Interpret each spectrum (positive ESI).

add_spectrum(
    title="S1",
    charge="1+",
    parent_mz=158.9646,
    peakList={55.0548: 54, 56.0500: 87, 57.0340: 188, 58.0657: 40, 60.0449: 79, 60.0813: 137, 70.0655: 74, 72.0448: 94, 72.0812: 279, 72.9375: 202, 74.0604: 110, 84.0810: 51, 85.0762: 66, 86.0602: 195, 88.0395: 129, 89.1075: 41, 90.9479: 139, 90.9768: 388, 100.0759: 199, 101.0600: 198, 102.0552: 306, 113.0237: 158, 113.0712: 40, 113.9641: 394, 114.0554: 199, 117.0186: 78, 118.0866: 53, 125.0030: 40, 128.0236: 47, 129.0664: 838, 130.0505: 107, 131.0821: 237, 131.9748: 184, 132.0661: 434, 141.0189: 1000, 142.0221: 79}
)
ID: Unknown. Retention 41 s.

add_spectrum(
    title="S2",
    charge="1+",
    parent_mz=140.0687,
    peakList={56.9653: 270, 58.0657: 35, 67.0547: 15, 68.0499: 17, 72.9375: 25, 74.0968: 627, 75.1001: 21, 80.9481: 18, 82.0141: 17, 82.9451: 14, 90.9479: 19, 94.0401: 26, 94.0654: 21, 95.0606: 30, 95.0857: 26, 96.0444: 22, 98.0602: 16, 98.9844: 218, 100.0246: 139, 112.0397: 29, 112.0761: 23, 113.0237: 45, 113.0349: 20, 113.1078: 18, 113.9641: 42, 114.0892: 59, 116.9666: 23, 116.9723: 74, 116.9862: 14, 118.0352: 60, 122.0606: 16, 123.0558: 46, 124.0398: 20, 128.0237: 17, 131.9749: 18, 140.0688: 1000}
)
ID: By mass alone: 58.0657 C3H8N+. Retention 43 s.

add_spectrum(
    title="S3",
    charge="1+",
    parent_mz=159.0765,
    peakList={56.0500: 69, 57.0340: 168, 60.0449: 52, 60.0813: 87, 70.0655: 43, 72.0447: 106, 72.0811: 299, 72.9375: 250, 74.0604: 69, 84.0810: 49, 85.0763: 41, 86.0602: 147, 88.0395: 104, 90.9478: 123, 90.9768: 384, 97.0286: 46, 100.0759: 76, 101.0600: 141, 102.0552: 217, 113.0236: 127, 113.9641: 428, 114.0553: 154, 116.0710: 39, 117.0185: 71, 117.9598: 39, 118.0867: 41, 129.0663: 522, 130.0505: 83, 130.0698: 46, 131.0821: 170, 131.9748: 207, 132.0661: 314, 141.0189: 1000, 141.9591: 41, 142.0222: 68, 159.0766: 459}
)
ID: Composition C6H11N2O3+; not identified further. Retention 44 s.
Fragment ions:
159.0766 C6H11N2O3+ (precursor)
132.0661 C5H10NO3+
131.0821 C5H11N2O2+
130.0505 C5H8NO3+
129.0663 C5H9N2O2+
114.0553 C5H8NO2+
113.0236 C5H5O3+
102.0552 C4H8NO2+
101.0600 C5H9O2+
100.0759 C5H10NO+
97.0286 C5H5O2+
88.0395 C3H6NO2+
86.0602 C4H8NO+
85.0763 C4H9N2+
84.0810 C5H10N+
74.0604 C3H8NO+
72.0811 C4H10N+
72.0447 C3H6NO+
70.0655 C4H8N+
60.0813 C3H10N+
60.0449 C2H6NO+
57.0340 C3H5O+
56.0500 C3H6N+

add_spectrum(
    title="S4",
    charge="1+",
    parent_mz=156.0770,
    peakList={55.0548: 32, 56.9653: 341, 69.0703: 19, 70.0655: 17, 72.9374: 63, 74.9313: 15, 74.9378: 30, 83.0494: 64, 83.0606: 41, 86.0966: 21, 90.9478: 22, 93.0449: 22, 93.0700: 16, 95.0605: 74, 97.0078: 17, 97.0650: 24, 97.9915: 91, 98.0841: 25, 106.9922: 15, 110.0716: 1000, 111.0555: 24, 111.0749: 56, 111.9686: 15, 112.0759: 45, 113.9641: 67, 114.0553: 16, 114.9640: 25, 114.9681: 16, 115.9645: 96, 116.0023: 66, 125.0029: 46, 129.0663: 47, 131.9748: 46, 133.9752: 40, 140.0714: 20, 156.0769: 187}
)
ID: [M+H]+ of C6H9N3O2; best candidate, uncertain: histidine, NC(Cc1c[nH]cn1)C(=O)O. Likely class: Carboxylic acids and derivatives. Retention 46 s.
Fragment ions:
156.0769 C6H10N3O2+ (precursor)
129.0663 C5H9N2O2+
110.0716 C5H8N3+
95.0605 C5H7N2+
83.0606 C4H7N2+
83.0494 C5H7O+
Structure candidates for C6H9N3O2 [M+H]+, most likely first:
0.65 histidine, NC(Cc1c[nH]cn1)C(=O)O
0.35 other

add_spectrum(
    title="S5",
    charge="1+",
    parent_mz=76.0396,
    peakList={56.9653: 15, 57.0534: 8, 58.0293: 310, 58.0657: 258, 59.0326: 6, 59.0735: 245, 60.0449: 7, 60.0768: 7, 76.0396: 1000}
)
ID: Composition C2H6NO2+; not identified further. A better scan would help confirm this. Retention 51 s.

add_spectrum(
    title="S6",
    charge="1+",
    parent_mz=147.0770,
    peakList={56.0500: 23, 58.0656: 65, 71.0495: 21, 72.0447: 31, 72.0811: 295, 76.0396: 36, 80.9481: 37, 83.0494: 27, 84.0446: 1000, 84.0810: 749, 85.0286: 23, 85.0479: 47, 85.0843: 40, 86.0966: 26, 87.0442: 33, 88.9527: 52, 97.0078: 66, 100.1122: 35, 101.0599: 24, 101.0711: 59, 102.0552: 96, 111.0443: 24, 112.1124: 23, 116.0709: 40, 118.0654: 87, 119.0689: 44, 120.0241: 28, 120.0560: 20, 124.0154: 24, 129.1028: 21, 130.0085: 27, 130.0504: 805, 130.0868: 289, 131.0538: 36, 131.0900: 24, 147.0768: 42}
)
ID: [M+H]+ of C5H10N2O3, probably Glutamine, NC(=O)CCC(N)C(=O)O. Likely class: Carboxylic acids and derivatives. Retention 53 s.
Fragment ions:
147.0768 C5H11N2O3+ (precursor)
130.0504 C5H8NO3+
102.0552 C4H8NO2+
101.0711 C4H9N2O+
84.0446 C4H6NO+
72.0811 C4H10N+
58.0656 C3H8N+
Structure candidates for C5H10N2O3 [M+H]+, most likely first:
0.87 Glutamine, NC(=O)CCC(N)C(=O)O
0.13 other

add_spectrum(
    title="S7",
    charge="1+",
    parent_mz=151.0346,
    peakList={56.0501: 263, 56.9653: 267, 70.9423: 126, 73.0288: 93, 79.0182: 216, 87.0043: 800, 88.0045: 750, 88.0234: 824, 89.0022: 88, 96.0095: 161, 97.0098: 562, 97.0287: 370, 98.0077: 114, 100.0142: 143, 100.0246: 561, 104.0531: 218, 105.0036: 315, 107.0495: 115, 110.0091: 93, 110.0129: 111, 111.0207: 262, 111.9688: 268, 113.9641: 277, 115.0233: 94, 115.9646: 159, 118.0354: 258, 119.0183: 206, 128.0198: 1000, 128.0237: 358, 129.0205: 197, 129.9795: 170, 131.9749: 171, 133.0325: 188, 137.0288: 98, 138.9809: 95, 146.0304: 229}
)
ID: By mass alone: 73.0288 C3H5O2+. Retention 64 s.

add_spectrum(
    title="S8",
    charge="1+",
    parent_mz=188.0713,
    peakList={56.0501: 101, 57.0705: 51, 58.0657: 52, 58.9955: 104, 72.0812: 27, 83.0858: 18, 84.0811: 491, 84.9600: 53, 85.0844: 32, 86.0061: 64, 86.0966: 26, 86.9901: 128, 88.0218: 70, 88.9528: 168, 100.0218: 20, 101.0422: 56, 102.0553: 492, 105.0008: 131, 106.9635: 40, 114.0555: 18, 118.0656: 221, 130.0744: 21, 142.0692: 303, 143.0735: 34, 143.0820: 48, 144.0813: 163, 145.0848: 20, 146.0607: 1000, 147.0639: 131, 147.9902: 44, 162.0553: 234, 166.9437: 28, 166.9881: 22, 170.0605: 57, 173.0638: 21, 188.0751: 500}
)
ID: Composition C11H10NO2+; not identified further. Retention 84 s.

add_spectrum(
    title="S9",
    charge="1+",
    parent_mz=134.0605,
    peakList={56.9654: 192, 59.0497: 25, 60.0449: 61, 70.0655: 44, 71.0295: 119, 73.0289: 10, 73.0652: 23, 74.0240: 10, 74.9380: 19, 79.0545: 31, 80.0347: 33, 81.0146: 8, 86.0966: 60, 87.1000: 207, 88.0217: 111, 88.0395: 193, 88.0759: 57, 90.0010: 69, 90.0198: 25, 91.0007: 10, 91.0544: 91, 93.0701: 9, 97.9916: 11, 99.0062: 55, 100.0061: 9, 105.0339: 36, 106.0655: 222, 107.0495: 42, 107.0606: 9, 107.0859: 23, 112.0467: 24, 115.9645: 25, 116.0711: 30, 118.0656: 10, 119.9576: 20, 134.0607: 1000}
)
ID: C8H8NO+; most likely C8H7NO as [M+H]+. No structure assigned. Retention 87 s.

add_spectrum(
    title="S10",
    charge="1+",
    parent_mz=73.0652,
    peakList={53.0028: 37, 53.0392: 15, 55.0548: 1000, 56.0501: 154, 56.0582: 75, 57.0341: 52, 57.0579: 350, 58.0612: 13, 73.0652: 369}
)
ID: C4H9O+; most likely C4H8O as [M+H]+. No structure assigned. Likely class: Organooxygen compounds. Retention 89 s.
Fragment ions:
73.0652 C4H9O+ (precursor)
57.0341 C3H5O+
55.0548 C4H7+
Structure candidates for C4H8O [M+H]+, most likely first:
0.22 2-methylpropanal, CC(C)C=O
0.11 Butanone, CCC(C)=O
0.67 other

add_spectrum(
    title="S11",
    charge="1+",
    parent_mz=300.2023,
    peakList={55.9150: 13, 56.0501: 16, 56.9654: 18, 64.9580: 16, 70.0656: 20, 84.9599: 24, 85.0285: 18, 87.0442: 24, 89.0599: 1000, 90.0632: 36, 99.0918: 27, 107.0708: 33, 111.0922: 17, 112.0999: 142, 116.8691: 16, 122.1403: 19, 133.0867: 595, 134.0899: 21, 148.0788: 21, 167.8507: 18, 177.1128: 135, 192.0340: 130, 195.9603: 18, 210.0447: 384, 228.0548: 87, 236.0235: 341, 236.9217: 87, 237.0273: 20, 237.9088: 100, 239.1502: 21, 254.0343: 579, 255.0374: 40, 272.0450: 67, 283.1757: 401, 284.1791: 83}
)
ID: [M+NH4]+ of C12H26O7, probably Hexaethylene glycol, OCCOCCOCCOCCOCCOCCO. Likely class: Organooxygen compounds. Retention 93 s.
Fragment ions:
283.1757 C12H27O7+
133.0867 C6H13O3+ (*CCOCCOCCO)
89.0599 C4H9O2+ (*CCOCCO)
Structure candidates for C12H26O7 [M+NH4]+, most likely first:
0.80 Hexaethylene glycol, OCCOCCOCCOCCOCCOCCO
0.20 other

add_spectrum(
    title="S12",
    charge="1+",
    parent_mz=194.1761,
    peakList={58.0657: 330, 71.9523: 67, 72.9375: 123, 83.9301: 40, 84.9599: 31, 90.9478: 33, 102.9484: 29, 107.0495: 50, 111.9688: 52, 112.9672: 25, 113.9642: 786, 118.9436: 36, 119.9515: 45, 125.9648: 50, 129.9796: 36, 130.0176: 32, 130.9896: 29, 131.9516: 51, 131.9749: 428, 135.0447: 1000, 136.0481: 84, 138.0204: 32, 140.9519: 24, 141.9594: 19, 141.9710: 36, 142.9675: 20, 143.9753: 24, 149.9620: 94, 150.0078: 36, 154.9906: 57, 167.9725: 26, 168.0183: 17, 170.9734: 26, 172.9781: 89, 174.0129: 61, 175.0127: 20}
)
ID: No annotation. Retention 95 s.

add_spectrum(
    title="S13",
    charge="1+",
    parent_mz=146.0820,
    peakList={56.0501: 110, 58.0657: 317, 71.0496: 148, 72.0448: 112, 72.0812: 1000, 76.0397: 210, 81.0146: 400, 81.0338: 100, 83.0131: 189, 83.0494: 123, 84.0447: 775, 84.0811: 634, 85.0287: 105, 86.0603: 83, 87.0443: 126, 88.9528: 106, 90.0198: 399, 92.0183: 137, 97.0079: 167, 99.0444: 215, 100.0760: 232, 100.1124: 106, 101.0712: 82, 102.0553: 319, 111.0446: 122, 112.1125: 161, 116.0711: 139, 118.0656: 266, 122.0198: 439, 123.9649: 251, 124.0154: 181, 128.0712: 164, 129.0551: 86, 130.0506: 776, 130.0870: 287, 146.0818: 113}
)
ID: C6H12NO3+; most likely C6H11NO3 as [M+H]+. No structure assigned. Retention 95 s.
Fragment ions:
146.0818 C6H12NO3+ (precursor)
130.0506 C5H8NO3+
129.0551 C6H9O3+
128.0712 C6H10NO2+
116.0711 C5H10NO2+
111.0446 C6H7O2+
102.0553 C4H8NO2+
100.0760 C5H10NO+
99.0444 C5H7O2+
90.0198 C2H4NO3+
87.0443 C4H7O2+
86.0603 C4H8NO+
85.0287 C4H5O2+
84.0811 C5H10N+
84.0447 C4H6NO+
83.0494 C5H7O+
83.0131 C4H3O2+
81.0338 C5H5O+
76.0397 C2H6NO2+
72.0812 C4H10N+
72.0448 C3H6NO+
71.0496 C4H7O+
58.0657 C3H8N+
56.0501 C3H6N+

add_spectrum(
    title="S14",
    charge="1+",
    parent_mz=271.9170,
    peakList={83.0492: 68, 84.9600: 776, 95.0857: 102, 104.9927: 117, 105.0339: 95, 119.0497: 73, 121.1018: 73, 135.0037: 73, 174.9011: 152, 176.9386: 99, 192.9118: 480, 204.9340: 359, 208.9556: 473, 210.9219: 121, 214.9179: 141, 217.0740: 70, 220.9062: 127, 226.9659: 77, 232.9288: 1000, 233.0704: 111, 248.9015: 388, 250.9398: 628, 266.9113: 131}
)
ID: Reads as inorganic or metal-containing ion. Retention 96 s.

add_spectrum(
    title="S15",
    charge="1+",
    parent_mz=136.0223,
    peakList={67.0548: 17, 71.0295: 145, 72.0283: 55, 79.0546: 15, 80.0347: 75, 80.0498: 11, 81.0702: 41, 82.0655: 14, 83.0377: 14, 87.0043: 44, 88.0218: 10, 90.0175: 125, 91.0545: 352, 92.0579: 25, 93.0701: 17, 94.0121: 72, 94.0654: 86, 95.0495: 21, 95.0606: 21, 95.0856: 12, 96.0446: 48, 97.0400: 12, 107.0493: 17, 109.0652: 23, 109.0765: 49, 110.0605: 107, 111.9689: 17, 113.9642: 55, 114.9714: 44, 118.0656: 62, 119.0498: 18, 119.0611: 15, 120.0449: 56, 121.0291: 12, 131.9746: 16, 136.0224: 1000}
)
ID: Tentative composition C7H6NS+. This spectrum alone may not be enough to confirm it. Retention 101 s.

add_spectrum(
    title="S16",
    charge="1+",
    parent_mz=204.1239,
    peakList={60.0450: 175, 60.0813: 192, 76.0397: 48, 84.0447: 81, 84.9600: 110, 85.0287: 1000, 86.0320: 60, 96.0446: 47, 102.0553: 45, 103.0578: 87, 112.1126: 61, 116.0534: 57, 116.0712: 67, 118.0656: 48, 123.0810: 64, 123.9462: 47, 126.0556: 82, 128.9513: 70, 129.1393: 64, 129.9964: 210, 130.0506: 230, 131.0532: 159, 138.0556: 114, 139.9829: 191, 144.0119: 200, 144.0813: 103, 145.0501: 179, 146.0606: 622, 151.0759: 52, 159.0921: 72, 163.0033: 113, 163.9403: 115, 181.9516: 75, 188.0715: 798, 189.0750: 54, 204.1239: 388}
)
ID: Tentative composition C9H18NO4+. Some main peaks are unassigned, so the spectrum may be mixed. Retention 107 s.

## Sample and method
Organism or sample type: Mus musculus
MS platform: Q Exactive
Preparation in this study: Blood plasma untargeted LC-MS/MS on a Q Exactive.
Time: 10 weeks
Material: blood plasma
Study: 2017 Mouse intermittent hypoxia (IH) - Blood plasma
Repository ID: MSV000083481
